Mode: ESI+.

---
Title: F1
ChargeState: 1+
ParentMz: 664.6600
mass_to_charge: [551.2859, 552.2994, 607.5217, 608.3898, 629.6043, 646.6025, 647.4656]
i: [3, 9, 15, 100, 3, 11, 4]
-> Tentative composition C43H86NO3+. This scan alone may not settle the call. Some main peaks are unassigned, so the spectrum may be mixed. Elutes at 25.8 min.

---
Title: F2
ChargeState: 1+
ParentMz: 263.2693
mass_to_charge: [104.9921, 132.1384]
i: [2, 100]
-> Tentative composition C14H35N2O2+. Elutes at 25.8 min.
Annotated peaks: 132.1384 C7H18NO+

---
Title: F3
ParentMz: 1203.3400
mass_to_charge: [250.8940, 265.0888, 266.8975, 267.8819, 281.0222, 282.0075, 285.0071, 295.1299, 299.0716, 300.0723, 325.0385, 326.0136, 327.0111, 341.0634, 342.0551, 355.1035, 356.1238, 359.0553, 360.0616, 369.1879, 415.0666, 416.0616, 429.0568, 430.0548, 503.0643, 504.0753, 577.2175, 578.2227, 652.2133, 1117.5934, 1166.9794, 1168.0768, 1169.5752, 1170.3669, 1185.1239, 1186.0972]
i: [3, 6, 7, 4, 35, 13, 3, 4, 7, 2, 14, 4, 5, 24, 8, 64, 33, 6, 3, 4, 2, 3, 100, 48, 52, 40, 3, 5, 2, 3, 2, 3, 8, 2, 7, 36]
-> Likely siloxane background ion. This scan alone may not settle the call. Elutes at 25.9 min.

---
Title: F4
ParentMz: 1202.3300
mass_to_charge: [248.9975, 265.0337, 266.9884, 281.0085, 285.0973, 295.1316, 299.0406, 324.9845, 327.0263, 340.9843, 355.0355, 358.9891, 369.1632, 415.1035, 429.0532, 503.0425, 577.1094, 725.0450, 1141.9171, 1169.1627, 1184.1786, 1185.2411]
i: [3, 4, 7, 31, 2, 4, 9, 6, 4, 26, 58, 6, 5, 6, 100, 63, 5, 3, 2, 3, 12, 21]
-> Likely siloxane background ion. This scan alone may not settle the call. Elutes at 25.9 min.

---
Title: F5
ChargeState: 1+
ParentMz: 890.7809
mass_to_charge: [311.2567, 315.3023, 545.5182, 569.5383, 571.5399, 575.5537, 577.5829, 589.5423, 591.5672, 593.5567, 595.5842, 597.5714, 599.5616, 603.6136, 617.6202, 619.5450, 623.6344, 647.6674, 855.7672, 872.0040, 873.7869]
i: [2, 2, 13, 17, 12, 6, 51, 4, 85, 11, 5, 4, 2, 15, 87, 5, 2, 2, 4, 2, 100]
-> Tentative composition C55H104NO7+. This scan alone may not settle the call. Elutes at 26.0 min.

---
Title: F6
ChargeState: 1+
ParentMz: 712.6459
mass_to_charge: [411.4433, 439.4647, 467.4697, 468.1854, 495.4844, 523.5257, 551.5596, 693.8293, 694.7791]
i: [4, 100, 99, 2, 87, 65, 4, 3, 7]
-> Ion formula C43H86NO6+; adduct and structure open. This scan alone may not settle the call. Elutes at 26.0 min.

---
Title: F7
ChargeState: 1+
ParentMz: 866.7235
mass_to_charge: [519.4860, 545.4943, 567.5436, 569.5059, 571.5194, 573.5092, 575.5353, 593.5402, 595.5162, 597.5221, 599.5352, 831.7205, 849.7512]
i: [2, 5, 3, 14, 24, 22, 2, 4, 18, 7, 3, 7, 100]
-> Tentative composition C55H96NO6+. Some main peaks are unassigned, so the spectrum may be mixed. Elutes at 26.1 min.

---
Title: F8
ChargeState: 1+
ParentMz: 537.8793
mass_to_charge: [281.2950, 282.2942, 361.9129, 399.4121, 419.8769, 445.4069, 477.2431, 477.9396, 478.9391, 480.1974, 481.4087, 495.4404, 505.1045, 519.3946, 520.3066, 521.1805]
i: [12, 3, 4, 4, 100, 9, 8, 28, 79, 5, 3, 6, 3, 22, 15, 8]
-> Likely inorganic or metal-containing ion. This scan alone may not settle the call. Elutes at 26.1 min.

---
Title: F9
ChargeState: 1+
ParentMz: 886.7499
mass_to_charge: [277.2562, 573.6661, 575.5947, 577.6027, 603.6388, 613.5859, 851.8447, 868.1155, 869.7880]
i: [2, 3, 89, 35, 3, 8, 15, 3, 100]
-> Tentative composition C55H100NO7+. This scan alone may not settle the call. Elutes at 26.5 min.

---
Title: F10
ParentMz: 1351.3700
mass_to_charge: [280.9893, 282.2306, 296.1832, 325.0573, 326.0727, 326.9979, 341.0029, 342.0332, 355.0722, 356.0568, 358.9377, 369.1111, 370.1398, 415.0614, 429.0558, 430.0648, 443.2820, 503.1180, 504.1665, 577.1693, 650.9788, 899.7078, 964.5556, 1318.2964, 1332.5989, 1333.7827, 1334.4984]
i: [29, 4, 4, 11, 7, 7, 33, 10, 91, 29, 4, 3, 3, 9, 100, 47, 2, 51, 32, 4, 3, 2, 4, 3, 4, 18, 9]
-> Likely siloxane background ion. This scan alone may not settle the call. Elutes at 26.5 min.

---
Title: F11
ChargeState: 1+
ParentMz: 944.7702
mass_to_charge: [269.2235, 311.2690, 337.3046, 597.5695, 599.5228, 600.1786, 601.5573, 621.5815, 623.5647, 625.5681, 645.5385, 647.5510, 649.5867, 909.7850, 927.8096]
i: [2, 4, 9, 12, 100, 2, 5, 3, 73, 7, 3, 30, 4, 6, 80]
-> Tentative composition C61H102NO6+. This scan alone may not settle the call. Elutes at 26.6 min.
Annotated peaks: 647.5510 C40H73NO5+•; 623.5647 C42H73NO2+•; 601.5573 C40H73O3+; 599.5228 C36H71O6+

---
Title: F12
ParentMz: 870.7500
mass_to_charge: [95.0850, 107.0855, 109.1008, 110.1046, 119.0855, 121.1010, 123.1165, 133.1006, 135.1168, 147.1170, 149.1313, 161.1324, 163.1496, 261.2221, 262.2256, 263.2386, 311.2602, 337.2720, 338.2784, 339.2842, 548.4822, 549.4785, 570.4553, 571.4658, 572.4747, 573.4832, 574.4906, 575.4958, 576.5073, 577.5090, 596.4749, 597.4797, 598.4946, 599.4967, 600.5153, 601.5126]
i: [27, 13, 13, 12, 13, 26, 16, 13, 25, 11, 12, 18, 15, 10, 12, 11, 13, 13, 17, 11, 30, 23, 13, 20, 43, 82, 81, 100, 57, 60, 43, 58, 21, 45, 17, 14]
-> Tentative composition C55H100NO6+. This scan alone may not settle the call. Elutes at 26.6 min.

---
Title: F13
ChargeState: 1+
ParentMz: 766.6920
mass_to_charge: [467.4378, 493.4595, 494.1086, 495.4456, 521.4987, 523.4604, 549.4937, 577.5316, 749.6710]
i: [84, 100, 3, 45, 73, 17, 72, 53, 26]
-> Ion formula C47H92NO6+; adduct and structure open. This scan alone may not settle the call. Elutes at 26.7 min.

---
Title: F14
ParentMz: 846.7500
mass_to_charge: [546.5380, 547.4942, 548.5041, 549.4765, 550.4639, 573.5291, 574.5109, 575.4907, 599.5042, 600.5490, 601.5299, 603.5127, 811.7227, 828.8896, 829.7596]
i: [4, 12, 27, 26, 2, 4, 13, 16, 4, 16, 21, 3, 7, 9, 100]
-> Tentative composition C53H98NO6+. What was isolated is the M+2 isotope of that ion. Elutes at 26.8 min.

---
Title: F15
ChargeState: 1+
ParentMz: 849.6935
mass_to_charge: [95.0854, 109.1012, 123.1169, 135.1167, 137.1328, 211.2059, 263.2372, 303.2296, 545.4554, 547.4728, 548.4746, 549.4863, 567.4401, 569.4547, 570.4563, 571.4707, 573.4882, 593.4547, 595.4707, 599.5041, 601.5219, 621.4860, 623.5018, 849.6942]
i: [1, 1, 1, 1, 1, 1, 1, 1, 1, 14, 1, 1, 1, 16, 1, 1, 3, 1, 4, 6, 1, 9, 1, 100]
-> Tentative composition C53H94NaO6+. Elutes at 26.8 min.
Annotated peaks: 849.6942 precursor; 621.4860 C39H66NaO4+; 599.5041 C39H67O4+; 593.4547 C37H62NaO4+; 573.4882 C37H65O4+; 547.4728 C35H63O4+; 303.2296 C18H32NaO2+; 263.2372 C18H31O+; 211.2059 C14H27O+; 123.1169 C9H15+; 109.1012 C8H13+; 95.0854 C7H11+

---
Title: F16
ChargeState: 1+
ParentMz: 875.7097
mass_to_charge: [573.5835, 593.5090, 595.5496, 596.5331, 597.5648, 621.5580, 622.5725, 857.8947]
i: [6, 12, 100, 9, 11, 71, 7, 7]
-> Ion formula C55H96NaO6+; adduct and structure open. This scan alone may not settle the call. Elutes at 26.9 min.

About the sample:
Acquired on: LTQ Velos ETD
Run type: pooled QC
Method: LC-MS/MS lipidomics, positive mode
Study: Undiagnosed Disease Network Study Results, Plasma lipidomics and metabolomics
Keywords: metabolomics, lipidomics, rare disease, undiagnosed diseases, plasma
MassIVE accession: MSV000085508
